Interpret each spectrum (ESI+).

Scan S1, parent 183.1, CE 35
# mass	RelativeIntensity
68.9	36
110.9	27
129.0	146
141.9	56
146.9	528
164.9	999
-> Best ion formula, uncertain: C6H15O6+. This spectrum alone may not be enough to confirm it. Elutes at 1540 s.

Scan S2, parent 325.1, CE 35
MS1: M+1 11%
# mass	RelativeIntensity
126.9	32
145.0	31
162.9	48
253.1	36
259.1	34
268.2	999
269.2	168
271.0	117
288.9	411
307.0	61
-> Best ion formula, uncertain: C12H21O10+. This spectrum alone may not be enough to confirm it. Elutes at 1567 s.

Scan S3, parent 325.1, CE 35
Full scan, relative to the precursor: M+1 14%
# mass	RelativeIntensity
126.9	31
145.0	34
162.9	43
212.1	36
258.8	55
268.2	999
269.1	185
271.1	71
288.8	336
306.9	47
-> Best ion formula, uncertain: C12H21O10+. This spectrum alone may not be enough to confirm it. Elutes at 1588 s.

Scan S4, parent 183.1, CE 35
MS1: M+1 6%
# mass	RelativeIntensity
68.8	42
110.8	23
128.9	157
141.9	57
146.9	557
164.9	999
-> Best ion formula, uncertain: C6H15O6+. This spectrum alone may not be enough to confirm it. Elutes at 1602 s.

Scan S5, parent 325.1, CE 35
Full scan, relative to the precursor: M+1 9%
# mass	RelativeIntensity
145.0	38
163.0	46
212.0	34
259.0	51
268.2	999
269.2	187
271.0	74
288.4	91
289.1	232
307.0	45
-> Best ion formula, uncertain: C12H21O10+. This spectrum alone may not be enough to confirm it. Elutes at 1625 s.

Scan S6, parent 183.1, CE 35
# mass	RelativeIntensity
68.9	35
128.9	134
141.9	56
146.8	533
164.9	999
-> Best ion formula, uncertain: C6H15O6+. This spectrum alone may not be enough to confirm it. Elutes at 1634 s.

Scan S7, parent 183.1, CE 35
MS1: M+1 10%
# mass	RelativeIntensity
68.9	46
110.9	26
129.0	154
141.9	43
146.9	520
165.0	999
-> Best ion formula, uncertain: C6H15O6+. This spectrum alone may not be enough to confirm it. Elutes at 1665 s.

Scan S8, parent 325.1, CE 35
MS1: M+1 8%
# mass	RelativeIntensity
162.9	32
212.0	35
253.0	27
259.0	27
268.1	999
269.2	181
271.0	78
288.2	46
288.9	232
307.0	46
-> Best ion formula, uncertain: C12H21O10+. This spectrum alone may not be enough to confirm it. Elutes at 1685 s.

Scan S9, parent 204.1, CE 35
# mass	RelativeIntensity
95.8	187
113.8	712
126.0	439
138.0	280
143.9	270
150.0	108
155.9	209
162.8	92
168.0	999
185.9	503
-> Best ion formula, uncertain: C8H14NO5+. This spectrum alone may not be enough to confirm it. Elutes at 1685 s.

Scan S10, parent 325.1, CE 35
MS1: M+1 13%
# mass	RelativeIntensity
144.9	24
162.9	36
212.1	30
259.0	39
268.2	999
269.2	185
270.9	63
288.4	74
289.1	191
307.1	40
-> Best ion formula, uncertain: C12H21O10+. This spectrum alone may not be enough to confirm it. Elutes at 1719 s.

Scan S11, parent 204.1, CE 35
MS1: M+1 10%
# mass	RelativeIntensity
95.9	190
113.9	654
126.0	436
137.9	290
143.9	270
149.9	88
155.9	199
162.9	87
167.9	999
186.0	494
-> Best ion formula, uncertain: C8H14NO5+. This spectrum alone may not be enough to confirm it. Elutes at 1724 s.

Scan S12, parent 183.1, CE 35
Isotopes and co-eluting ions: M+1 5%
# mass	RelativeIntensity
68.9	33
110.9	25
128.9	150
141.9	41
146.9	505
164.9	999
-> Best ion formula, uncertain: C6H15O6+. This spectrum alone may not be enough to confirm it. Elutes at 1728 s.

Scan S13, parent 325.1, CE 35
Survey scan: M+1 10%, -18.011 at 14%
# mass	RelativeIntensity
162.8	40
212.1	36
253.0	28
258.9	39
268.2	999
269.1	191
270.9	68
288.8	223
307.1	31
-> Best ion formula, uncertain: C12H21O10+. This spectrum alone may not be enough to confirm it. Elutes at 1755 s.

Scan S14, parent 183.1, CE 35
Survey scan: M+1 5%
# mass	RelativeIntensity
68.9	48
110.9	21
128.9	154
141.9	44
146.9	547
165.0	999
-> Best ion formula, uncertain: C6H15O6+. This spectrum alone may not be enough to confirm it. Elutes at 1760 s.

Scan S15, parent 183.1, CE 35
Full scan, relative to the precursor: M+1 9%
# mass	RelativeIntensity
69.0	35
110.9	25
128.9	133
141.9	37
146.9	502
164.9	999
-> Best ion formula, uncertain: C6H15O6+. This spectrum alone may not be enough to confirm it. Elutes at 1802 s.

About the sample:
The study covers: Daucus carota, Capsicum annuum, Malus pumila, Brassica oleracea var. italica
Acquired on: LTQ-FT (Thermo Fisher Scientific)
This injection: isolate: KDRI2022_SE62_KP001; tissue: fruit; organism: Malus pumila
Project: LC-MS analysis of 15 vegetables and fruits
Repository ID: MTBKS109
